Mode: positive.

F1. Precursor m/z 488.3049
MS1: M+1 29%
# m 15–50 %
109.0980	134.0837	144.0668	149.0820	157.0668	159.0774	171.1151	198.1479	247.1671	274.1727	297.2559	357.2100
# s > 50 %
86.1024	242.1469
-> Fragments with one fitting formula: 144.0668 C6H10NO3+. Retention 1.3 min.

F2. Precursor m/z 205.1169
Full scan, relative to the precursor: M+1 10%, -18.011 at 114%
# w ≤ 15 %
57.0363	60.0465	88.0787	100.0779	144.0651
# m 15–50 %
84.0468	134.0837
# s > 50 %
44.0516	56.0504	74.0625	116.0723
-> Unassigned. Retention 1.3 min.

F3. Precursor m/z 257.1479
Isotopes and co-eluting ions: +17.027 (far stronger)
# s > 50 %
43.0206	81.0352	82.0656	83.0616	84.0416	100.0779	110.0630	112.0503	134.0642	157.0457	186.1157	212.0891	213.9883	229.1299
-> Ion formula C12H21N2O4+; adduct and structure open. Another ion of the same compound would help confirm this. Some main peaks are unassigned, so the spectrum may be mixed. Retention 1.3 min.

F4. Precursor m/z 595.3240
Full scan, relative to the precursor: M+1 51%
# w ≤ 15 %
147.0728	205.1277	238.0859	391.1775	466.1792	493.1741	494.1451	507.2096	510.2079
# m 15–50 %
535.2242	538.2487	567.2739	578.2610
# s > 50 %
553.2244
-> Unassigned. Retention 1.3 min.

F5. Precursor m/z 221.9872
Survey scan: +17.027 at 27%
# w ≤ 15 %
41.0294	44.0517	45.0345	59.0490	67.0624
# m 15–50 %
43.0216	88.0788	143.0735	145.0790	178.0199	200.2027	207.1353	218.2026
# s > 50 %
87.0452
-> Not annotated. Retention 1.3 min.

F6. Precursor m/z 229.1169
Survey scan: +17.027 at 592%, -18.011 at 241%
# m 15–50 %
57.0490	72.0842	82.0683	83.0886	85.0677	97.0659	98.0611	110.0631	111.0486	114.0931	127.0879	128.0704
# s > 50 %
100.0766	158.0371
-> Ion formula C10H17N2O4+; adduct and structure open. Another ion of the same compound would help confirm this. Some main peaks are unassigned, so the spectrum may be mixed. Retention 1.3 min.

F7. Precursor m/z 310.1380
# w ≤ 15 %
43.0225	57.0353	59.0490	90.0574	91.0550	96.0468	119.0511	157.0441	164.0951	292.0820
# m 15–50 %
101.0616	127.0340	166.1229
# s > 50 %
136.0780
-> Fragments with one fitting formula: 101.0616 C5H9O2+, 91.0550 C7H7+, 57.0353 C3H5O+. Tentative formulas, best first: C14H20N3O5+, score 0.21. Retention 1.3 min.

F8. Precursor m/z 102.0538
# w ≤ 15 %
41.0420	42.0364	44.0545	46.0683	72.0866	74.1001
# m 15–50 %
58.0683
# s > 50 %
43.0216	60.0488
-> Best ion formula, uncertain: C4H8NO2+. Possibly formed in the source. Some main peaks are unassigned, so the spectrum may be mixed. Retention 1.3 min.

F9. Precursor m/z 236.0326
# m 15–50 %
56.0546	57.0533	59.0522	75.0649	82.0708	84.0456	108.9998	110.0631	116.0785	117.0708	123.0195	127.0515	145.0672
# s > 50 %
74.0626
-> Fragments with one fitting formula: 84.0456 C4H6NO+. Retention 1.3 min.

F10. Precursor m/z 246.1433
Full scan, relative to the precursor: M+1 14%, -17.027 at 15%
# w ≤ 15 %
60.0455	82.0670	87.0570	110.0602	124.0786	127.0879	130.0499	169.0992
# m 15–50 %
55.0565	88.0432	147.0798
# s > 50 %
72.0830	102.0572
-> Ion C10H20N3O4+, likely [M+H]+ of C10H19N3O4; structure open. Some main peaks are unassigned, so the spectrum may be mixed. Retention 1.3 min.

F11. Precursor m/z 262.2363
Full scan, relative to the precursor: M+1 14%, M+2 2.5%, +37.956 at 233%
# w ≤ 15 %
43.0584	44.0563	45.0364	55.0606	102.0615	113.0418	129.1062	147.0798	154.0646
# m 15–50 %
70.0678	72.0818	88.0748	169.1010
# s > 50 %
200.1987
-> Best ion formula, uncertain: C14H32NO3+. This spectrum alone may not be enough to confirm it. Some main peaks are unassigned, so the spectrum may be mixed. Retention 1.3 min.

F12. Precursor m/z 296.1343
# w ≤ 15 %
57.0713 [C4H9+]	59.0533	87.0452 [C4H7O2+]
# m 15–50 %
149.0239 [C8H5O3+]
# s > 50 %
164.0951 [C7H10N5+]
-> Ion C12H18N5O4+, likely [M+H]+ of C12H17N5O4; structure open. A better scan would help confirm this. (p = 0.84). Retention 1.3 min.
Candidates for C12H17N5O4 [M+H]+, with the chance of each: N6,N6-Dimethyladenosine, CN(C)c1ncnc2c1ncn2C1OC(CO)C(O)C1O 0.22; n6-ethyladenosine, CCNc1ncnc2c1ncn2C1OC(CO)C(O)C1O 0.04; none of these 0.74

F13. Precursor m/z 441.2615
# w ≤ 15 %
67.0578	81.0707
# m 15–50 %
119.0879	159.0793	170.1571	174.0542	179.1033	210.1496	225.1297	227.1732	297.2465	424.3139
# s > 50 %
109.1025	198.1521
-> Fragments with one fitting formula: 109.1025 C8H13+, 81.0707 C6H9+. Retention 1.3 min.

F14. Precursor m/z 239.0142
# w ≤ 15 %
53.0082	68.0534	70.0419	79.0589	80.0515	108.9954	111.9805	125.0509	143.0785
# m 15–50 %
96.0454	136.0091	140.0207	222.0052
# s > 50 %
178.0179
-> Fragments with one fitting formula: 80.0515 C5H6N+. Tentative formulas, best first: C6H11N2O4S2+, score 0.35. The spectrum may be mixed. Retention 1.3 min.

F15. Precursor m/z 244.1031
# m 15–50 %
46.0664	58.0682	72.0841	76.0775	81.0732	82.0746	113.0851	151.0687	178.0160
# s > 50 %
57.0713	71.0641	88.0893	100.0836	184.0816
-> Fragments with one fitting formula: 76.0775 C3H10NO+, 57.0713 C4H9+, 46.0664 C2H8N+. Retention 1.3 min.

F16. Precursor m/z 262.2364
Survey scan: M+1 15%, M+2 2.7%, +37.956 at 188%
# w ≤ 15 %
41.0483	45.0355	57.0777	69.0552	86.0973 [C5H12N+]	100.0779 [C5H10NO+]	220.0539	234.0873	244.2245
# m 15–50 %
70.0666 [C4H8N+]	72.0853	88.0787	102.0955
# s > 50 %
200.2026 [C12H26NO+ (loss of C2H6O2)]
-> Best ion formula, uncertain: C14H32NO3+. (p = 0.59). Retention 1.3 min.

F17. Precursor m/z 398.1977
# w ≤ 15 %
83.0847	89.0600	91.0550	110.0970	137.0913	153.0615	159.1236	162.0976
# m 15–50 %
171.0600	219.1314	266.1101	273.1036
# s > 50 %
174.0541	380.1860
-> Fragments with one fitting formula: 91.0550 C7H7+, 89.0600 C4H9O2+, 83.0847 C6H11+. Retention 1.3 min.

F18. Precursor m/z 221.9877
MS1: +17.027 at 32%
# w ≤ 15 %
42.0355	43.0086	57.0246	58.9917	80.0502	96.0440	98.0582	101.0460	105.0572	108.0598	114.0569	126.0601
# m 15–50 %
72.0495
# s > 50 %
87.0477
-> Unassigned. Retention 1.4 min.

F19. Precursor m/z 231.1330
# w ≤ 15 %
83.0513 [C5H7O+]	87.0818 [C5H11O+]	112.0801	128.0718 [C6H10NO2+]	130.0898	166.1118	196.1334
# m 15–50 %
69.0715 [C5H9+]	86.0972 [C5H12N+]	111.0455 [C6H7O2+]	168.1374	186.1501
# s > 50 %
70.0678	100.0779 [C5H10NO+]
-> Ion C10H19N2O4+, likely [M+H]+ of C10H18N2O4; structure open. Likely class: Carboxylic acids and derivatives. (p = 0.81). Retention 1.4 min.

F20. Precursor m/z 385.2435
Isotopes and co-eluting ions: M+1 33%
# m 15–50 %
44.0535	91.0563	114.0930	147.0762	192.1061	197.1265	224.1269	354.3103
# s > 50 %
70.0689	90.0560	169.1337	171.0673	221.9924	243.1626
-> Fragments with one fitting formula: 147.0762 C5H11N2O3+, 90.0560 C3H8NO2+. Retention 1.4 min.

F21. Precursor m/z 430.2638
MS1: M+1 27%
# m 15–50 %
72.0817 [C4H10N+]	110.0718 [C5H8N3+]	147.0745	148.0714 [C4H10N3O3+]	155.0865 [C12H11+]	200.1408 [C9H18N3O2+]	202.1278
# s > 50 %
86.0998	143.1187 [C7H15N2O+]	171.1169 [C13H15+]	203.1420 [C9H19N2O3+]	228.1376	313.2250 [C15H29N4O3+]	385.3626
-> Best ion formula, uncertain: C19H36N5O6+. This spectrum alone may not be enough to confirm it. (p = 0.79). Retention 1.4 min.

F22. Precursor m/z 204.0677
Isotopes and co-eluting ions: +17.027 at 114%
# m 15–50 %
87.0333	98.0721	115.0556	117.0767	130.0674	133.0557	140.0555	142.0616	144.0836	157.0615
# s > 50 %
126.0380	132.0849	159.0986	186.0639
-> Fragments with one fitting formula: 115.0556 C9H7+. Retention 1.4 min.

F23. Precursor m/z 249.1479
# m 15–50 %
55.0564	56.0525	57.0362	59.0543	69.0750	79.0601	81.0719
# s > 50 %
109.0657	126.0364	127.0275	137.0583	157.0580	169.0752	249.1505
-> Best ion formula, uncertain: C15H21O3+. Some main peaks are unassigned, so the spectrum may be mixed. Retention 1.4 min.

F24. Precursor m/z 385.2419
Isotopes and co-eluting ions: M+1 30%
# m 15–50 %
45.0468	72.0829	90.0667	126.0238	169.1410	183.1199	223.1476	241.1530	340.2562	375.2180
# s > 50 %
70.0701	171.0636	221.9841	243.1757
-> Best ion formula, uncertain: C18H33N4O5+. This spectrum alone may not be enough to confirm it. Retention 1.4 min.

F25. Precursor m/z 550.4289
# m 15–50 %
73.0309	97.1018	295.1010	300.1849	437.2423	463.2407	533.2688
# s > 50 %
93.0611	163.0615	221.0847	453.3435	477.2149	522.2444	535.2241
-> Fragments with one fitting formula: 97.1018 C7H13+. The spectrum may be mixed. Retention 1.4 min.

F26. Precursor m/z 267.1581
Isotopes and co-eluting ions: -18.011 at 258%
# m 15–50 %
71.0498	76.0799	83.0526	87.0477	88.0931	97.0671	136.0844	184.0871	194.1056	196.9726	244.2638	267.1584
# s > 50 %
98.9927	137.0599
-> Best ion formula, uncertain: C15H23O4+. Some main peaks are unassigned, so the spectrum may be mixed. Retention 1.4 min.

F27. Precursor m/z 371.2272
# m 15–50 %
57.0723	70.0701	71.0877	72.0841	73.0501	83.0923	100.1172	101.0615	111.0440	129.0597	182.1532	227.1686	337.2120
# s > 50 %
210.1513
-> Not annotated. Retention 1.4 min.

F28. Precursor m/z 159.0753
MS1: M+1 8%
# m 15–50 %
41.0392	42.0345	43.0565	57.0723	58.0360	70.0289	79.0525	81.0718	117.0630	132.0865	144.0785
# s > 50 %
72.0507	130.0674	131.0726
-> Fragments with one fitting formula: 70.0289 C3H4NO+, 42.0345 C2H4N+, 41.0392 C3H5+. Retention 1.4 min.

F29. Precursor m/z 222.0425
# w ≤ 15 %
68.0499 [C4H6N+]	74.0068 [C2H4NS+]	83.0897	84.0506	86.0620 [C4H8NO+]	96.0481	103.0518	131.0710 [C6H11O3+ (loss of CHNO2S)]	143.0750	179.1068	207.1350
# m 15–50 %
43.0224	178.0177 [C5H8NO4S+ (loss of C2H4O)]
# s > 50 %
87.0451 [C4H7O2+]
-> Best ion formula, uncertain: C7H12NO5S+. (p = 0.52). Retention 1.4 min.

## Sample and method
Sample origin: Haliotis discus hannai
Acquired on: ABI Sciex 5600 TripleTOF
Run details: method: positive ion mode, HILIC; material: hepatopancreas; treatment: 31 °C acute heat for 3 hours; acclimation: 30 °C for 62 days; heat exposure: group H exposure to 31°C for 3hours; chromatography: HILIC; Acquity UPLC BEH Amide (100 x 2.1mm, 1.7µm)
Data set: Metabolomics Adaptation of Juvenile Pacific Abalone Haliotis discus hannai to Heat Stress
